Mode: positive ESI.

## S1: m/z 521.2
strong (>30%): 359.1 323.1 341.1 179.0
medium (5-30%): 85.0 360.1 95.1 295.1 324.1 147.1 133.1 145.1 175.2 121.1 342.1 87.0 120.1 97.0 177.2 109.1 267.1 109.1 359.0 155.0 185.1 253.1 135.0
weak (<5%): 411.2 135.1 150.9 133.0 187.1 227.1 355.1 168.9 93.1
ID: Tentative composition C25H29O12+. (p = 0.59). It comes off at 2.2 min.

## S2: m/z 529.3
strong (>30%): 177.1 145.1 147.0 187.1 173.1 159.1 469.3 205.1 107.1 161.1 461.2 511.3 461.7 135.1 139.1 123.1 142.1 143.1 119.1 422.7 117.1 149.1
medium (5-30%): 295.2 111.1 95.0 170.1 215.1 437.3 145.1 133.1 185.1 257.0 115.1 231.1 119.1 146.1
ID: Tentative composition C30H41O8+. (p = 0.56). It comes off at 3.1 min.

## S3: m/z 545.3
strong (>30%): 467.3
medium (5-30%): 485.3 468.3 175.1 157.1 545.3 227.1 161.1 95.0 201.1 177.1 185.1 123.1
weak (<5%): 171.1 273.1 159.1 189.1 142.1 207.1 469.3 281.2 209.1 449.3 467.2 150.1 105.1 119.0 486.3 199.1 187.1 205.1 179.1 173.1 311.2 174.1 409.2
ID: Tentative composition C31H45O8+. (p = 0.83). It comes off at 3.3 min.

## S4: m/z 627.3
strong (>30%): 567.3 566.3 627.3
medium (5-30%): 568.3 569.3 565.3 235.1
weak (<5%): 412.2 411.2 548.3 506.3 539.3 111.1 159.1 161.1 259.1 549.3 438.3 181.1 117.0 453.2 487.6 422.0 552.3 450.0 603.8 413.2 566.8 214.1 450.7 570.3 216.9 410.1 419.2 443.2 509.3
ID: Tentative composition C33H48NaO10+. (p = 0.81). It comes off at 3.4 min.

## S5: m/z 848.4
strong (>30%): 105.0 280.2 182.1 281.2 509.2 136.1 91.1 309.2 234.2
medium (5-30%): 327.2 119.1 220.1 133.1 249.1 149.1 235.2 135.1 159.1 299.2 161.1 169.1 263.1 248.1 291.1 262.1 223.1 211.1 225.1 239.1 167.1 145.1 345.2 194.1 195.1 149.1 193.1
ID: [M+H]+ of C46H57NO14, probably Taxol C, CCCCCC(=O)NC(c1ccccc1)C(O)C(=O)OC1CC2(O)C(OC(=O)c3ccccc3)C3C4(OC(C)=O)COC4CC(O)C3(C)C(=O)C(OC(C)=O)C(=C1C)C2(C)C. Likely class: Prenol lipids. (p = 0.76). It comes off at 3.7 min.
Chance of each structure for C46H57NO14 [M+H]+: Taxol C, CCCCCC(=O)NC(c1ccccc1)C(O)C(=O)OC1CC2(O)C(OC(=O)c3ccccc3)C3C4(OC(C)=O)COC4CC(O)C3(C)C(=O)C(OC(C)=O)C(=C1C)C2(C)C, p=76%; CC(=O)OC1C(=O)C2(C)C(O)CC3OCC3(OC(C)=O)C2C(OC(=O)c2ccccc2)C2(O)CC(OC(=O)C(O)C(NC(=O)CC(C)(C)C)c3ccccc3)C(C)=C1C2(C)C, p=9%; CCCCCC(=O)OC(C(=O)OC1CC2(O)C(OC(=O)c3ccccc3)C3C4(OC(C)=O)COC4CC(O)C3(C)C(=O)C(OC(C)=O)C(=C1C)C2(C)C)C(N)c1ccccc1, p=5%; something else, p=10%

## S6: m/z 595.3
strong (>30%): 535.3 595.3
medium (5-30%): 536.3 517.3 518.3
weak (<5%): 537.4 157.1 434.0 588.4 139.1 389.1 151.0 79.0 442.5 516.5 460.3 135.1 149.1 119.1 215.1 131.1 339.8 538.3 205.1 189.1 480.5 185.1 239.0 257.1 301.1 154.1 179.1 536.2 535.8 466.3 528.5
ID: Tentative composition C32H44NaO9+. (p = 0.59). It comes off at 3.2 min.

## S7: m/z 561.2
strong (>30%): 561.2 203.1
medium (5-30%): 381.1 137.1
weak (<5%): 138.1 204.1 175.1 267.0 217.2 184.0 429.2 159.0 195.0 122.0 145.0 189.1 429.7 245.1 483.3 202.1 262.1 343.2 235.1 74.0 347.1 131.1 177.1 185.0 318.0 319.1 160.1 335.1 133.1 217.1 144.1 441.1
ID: Likely Tanegoside (Not validated), COc1cc(C2OCC(C(OC3OC(CO)C(O)C(O)C3O)c3ccc(O)c(OC)c3)C2CO)ccc1O or a close isomer (C26H34O12, [M+Na]+). Likely class: Lignan glycosides. (p = 0.80). It comes off at 2.1 min.
Chance of each structure for C26H34O12 [M+Na]+: Tanegoside (Not validated), COc1cc(C2OCC(C(OC3OC(CO)C(O)C(O)C3O)c3ccc(O)c(OC)c3)C2CO)ccc1O, p=17%; something else, p=83%

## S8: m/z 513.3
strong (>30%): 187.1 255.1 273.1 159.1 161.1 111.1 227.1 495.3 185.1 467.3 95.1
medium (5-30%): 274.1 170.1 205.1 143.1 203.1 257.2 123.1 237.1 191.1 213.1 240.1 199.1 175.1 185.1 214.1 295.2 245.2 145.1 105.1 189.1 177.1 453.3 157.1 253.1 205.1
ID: Tentative composition C30H41O7+. (p = 0.57). It comes off at 3.0 min.

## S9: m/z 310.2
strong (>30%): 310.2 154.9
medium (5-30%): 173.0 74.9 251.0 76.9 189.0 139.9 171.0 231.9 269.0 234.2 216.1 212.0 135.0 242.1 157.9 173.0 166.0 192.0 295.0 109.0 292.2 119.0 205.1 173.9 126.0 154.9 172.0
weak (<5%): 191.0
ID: Tentative composition C16H33NNaO3+. This ion alone may not settle the call. It comes off at 3.5 min.

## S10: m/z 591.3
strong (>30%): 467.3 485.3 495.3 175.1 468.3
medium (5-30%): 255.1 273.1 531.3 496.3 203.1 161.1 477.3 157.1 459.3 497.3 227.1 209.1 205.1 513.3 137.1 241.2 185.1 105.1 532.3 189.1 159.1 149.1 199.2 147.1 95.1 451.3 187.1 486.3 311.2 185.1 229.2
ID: Tentatively CC(=O)OC(C)(C)C=CC(=O)C(C)(O)C1C(O)CC2(C)C3CC=C(C(C)(C)C(=O)O)C(CC(=O)O)C3(C)C(=O)CC12C (C32H46O10, [M+H]+). (p = 0.59). It comes off at 2.8 min.
Chance of each structure for C32H46O10 [M+H]+: CC(=O)OC(C)(C)C=CC(=O)C(C)(O)C1C(O)CC2(C)C3CC=C(C(C)(C)C(=O)O)C(CC(=O)O)C3(C)C(=O)CC12C, p=59%; something else, p=41%

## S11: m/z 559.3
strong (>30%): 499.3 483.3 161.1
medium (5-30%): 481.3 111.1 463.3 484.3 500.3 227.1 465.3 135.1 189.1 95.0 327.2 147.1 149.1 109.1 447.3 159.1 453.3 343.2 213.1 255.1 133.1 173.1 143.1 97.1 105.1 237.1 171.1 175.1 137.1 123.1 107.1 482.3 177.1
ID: Tentative composition C31H43O9+. (p = 0.83). It comes off at 3.3 min.

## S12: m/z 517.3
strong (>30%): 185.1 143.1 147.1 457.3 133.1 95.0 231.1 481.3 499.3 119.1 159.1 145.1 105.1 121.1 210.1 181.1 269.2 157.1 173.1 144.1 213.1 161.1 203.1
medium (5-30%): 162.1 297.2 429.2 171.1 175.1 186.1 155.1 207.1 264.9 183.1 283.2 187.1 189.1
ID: Tentative composition C29H41O8+. (p = 0.52). It comes off at 3.0 min.

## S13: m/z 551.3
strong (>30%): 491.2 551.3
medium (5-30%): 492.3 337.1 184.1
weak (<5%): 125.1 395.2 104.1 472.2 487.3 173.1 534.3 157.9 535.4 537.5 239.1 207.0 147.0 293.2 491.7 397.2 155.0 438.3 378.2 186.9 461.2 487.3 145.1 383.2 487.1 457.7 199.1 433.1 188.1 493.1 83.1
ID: Tentative composition C30H40NaO8+. Likely class: Steroids and steroid derivatives. (p = 0.68). It comes off at 3.2 min.

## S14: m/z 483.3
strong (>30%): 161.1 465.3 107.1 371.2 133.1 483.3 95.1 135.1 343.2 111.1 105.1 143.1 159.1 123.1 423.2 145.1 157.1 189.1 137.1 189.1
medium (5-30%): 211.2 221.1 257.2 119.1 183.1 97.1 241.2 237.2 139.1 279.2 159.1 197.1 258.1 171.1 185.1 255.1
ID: Tentative composition C29H39O6+. May be an in-source fragment. (p = 0.65). It comes off at 3.7 min.

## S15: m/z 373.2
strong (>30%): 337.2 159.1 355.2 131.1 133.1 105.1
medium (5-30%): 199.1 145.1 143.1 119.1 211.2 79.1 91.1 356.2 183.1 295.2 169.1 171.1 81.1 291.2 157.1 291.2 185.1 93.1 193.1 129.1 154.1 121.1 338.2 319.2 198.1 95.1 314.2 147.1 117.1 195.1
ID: Likely formula C23H32O4 ([M+H]+, ion C23H33O4+). (p = 0.79). It comes off at 3.0 min.

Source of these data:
MS platform: Maxis II HD Bruker q-TOF
Run type: standard
Project: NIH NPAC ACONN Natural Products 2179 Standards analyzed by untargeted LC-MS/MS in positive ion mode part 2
